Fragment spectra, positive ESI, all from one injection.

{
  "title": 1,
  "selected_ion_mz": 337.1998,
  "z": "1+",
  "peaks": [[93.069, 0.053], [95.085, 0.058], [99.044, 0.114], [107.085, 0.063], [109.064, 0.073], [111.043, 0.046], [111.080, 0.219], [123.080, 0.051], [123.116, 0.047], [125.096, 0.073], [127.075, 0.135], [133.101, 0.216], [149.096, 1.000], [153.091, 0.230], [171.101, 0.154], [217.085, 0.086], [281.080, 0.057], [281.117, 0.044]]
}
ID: Tentative formulas, best first: C19H29O5+ (89% of fragment height). Under C19H29O5+: fragment formulas: 171.101 C9H15O3+, 153.091 C9H13O2+, 149.096 C10H13O+, 133.101 C10H13+, 127.075 C7H11O2+, 125.096 C8H13O+, 123.116 C9H15+, 123.080 C8H11O+, 111.080 C7H11O+, 111.043 C6H7O2+, 109.064 C7H9O+, 107.085 C8H11+, 99.044 C5H7O2+, 95.085 C7H11+, 93.069 C7H9+. Observed at 7.6 min.

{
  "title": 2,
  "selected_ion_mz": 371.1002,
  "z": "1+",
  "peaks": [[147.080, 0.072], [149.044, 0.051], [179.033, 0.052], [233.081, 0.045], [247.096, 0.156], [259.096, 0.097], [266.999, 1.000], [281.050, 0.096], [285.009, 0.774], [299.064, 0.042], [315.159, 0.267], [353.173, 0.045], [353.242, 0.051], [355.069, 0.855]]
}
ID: Likely siloxane background ion. Observed at 8.8 min.

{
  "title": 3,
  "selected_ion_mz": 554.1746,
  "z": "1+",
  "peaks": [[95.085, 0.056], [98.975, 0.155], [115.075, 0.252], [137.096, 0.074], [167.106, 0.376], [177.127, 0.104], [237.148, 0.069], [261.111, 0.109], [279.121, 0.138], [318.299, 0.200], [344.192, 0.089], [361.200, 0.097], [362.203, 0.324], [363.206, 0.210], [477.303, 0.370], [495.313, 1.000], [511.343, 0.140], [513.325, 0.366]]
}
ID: Low-mass fragments fit 137.096 C9H13O+, 115.075 C6H11O2+, 95.085 C7H11+. Observed at 8.9 min.

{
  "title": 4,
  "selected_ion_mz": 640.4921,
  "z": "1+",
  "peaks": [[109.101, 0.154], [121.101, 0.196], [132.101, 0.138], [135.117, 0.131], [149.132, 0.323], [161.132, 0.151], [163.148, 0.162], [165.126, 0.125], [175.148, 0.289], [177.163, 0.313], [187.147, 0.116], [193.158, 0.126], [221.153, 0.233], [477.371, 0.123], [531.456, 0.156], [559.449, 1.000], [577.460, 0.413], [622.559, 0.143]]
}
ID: Best ion formula, uncertain: C40H66NO5+. Class: Prenol lipids. Observed at 11.3 min.
Annotated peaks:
  m/z 577.460 C39H61O3+ loss of CH5NO2
  m/z 559.449 C39H59O2+ loss of CH7NO3
  m/z 531.456 C38H59O+ loss of C2H7NO4
  m/z 477.371 C33H49O2+ loss of C7H17NO3
  m/z 221.153 C14H21O2+
  m/z 193.158 C13H21O+
  m/z 187.147 C14H19+
  m/z 177.163 C13H21+
  m/z 175.148 C13H19+
  m/z 165.126 C11H17O+
  m/z 163.148 C12H19+
  m/z 161.132 C12H17+
  m/z 149.132 C11H17+
  m/z 135.117 C10H15+
  m/z 132.101 C6H14NO2+
  m/z 121.101 C9H13+
  m/z 109.101 C8H13+
Possible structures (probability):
  C=CCOC(=O)CC(C)(C)CC(=O)OC1CCC2(C)C(CCC3(C)C2CCC2C4C(C(=C)C)CCC4(C=O)CCC23C)C1(C)C as [M+NH4]+, p=0.04
  C=C(C)C1CCC2(CC(=O)NCCC)CCC3(C)C(CCC4C5(C)CCC(OC(=O)CC(C)(C)C(=O)O)C(C)(C)C5CCC43C)C12 as [M+H]+, p=0.04
  C=C(C)C1CCC2(C(=O)NCCC)CCC3(C)C(CCC4C5(C)CCC(OC(=O)CC(C)(C)CC(=O)O)C(C)(C)C5CCC43C)C12 as [M+H]+, p=0.03
  C=C(C)C1CCC2(CC(=O)NCC)CCC3(C)C(CCC4C5(C)CCC(OC(=O)CC(C)(C)CC(=O)O)C(C)(C)C5CCC43C)C12 as [M+H]+, p=0.03
  something else, p=0.86

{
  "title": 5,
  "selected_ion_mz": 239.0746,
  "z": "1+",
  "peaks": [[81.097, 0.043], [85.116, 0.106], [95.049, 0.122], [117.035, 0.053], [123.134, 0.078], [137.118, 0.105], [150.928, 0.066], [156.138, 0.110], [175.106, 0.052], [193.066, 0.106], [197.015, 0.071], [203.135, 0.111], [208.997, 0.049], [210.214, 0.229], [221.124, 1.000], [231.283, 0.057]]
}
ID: Low-mass fragments fit 95.049 C6H7O+. Observed at 12.6 min.

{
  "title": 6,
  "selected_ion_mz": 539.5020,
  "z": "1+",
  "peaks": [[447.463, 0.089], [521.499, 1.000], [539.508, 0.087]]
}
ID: Best ion formula, uncertain: C34H67O4+. Another ion of the same compound would help confirm this. Observed at 15.3 min.

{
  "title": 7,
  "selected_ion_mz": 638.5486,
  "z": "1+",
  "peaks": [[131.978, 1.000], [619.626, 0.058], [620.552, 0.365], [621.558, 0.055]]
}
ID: Likely inorganic or metal-containing ion. Observed at 16.9 min.

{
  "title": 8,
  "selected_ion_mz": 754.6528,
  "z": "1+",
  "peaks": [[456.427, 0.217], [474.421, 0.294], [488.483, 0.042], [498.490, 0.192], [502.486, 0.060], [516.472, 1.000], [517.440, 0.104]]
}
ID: The ion is C45H88NO7+. Class: Glycerolipids. A better scan would help confirm this. Observed at 23.1 min.
Annotated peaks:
  m/z 488.483 C33H62NO+

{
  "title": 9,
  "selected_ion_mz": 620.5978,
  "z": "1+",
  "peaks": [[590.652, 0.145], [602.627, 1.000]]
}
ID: Likely inorganic or metal-containing ion. Observed at 24.4 min.

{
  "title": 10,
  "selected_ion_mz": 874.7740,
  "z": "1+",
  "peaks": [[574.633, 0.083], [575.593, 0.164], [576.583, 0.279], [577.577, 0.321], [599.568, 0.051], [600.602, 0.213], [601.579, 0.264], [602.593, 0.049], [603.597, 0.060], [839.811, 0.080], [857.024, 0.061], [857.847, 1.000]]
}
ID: Best ion formula, uncertain: C55H102NO6+. What was isolated is the M+2 isotope of that ion. Observed at 27.6 min.

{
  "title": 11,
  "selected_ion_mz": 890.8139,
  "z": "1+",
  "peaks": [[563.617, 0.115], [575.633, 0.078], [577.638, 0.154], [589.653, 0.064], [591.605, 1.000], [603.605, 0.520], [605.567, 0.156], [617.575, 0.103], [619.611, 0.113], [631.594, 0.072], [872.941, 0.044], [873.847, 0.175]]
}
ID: Best ion formula, uncertain: C56H108NO6+. Observed at 28.5 min.
Annotated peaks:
  m/z 603.605 C41H79O2+
  m/z 591.605 C40H79O2+

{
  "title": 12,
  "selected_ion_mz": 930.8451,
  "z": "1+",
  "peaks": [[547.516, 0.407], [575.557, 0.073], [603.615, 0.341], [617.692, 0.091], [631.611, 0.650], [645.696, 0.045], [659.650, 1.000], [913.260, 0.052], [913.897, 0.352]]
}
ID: The ion is C59H112NO6+. Observed at 28.8 min.

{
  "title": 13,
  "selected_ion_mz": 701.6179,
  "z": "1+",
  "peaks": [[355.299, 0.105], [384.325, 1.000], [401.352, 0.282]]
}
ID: Tentatively CCCCCCC(O)CCCCCCCCCCC(=O)NCc1cccc(CNC(=O)CCCCCCCCCCC(O)CCCCCC)c1 or a related isomer (C44H80N2O4, [M+H]+). Class: Fatty Acyls. Observed at 30.0 min.
Annotated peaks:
  m/z 401.352 C26H45N2O+
  m/z 384.325 C26H42NO+
  m/z 355.299 C25H39O+
Possible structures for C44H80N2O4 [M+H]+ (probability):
  CCCCCCC(O)CCCCCCCCCCC(=O)NCc1cccc(CNC(=O)CCCCCCCCCCC(O)CCCCCC)c1, p=0.53
  something else, p=0.47

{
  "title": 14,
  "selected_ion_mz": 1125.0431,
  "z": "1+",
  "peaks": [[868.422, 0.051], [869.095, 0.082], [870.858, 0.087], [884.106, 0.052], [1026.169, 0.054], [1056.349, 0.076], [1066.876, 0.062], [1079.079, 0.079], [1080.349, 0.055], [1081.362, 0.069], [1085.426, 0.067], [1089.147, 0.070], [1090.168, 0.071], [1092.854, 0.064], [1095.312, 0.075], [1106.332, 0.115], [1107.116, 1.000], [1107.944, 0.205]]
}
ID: Best ion formula, uncertain: C48H30KO30+. Observed at 30.4 min.

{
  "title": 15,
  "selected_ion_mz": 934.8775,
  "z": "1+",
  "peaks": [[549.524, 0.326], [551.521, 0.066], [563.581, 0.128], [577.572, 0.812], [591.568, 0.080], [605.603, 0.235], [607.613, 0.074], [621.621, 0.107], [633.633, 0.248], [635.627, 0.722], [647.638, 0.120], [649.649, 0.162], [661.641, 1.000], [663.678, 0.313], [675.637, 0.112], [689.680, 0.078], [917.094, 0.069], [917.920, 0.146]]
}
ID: Best ion formula, uncertain: C59H116NO6+. Observed at 30.4 min.

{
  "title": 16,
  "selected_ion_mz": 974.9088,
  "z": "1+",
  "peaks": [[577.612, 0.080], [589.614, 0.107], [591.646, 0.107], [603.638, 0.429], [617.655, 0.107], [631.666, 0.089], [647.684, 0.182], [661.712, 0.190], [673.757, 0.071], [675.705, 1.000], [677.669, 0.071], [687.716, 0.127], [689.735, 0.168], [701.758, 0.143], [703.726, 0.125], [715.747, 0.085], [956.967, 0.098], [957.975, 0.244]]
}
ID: Best ion formula, uncertain: C62H120NO6+. Observed at 30.7 min.

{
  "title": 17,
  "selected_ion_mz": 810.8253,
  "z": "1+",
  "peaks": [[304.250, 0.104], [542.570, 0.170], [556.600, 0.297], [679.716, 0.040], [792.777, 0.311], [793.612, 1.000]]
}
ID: Best ion formula, uncertain: C52H108NO4+. Another ion of the same compound would help confirm this. Observed at 30.7 min.

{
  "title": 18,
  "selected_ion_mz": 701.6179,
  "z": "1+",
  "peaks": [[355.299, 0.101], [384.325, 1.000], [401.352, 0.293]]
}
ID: Tentatively CCCCCCC(O)CCCCCCCCCCC(=O)NCc1cccc(CNC(=O)CCCCCCCCCCC(O)CCCCCC)c1 or a related isomer (C44H80N2O4, [M+H]+). Class: Fatty Acyls. Observed at 33.8 min.
Annotated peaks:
  m/z 401.352 C26H45N2O+
  m/z 384.325 C26H42NO+
  m/z 355.299 C25H39O+
Possible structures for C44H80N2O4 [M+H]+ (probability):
  CCCCCCC(O)CCCCCCCCCCC(=O)NCc1cccc(CNC(=O)CCCCCCCCCCC(O)CCCCCC)c1, p=0.53
  something else, p=0.47

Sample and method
Source given for the study: soil microbial community
Instrument: LTQ Orbitrap Velos Pro
Time: 90 min after wet-up
Material: arid grassland soil
Treatment: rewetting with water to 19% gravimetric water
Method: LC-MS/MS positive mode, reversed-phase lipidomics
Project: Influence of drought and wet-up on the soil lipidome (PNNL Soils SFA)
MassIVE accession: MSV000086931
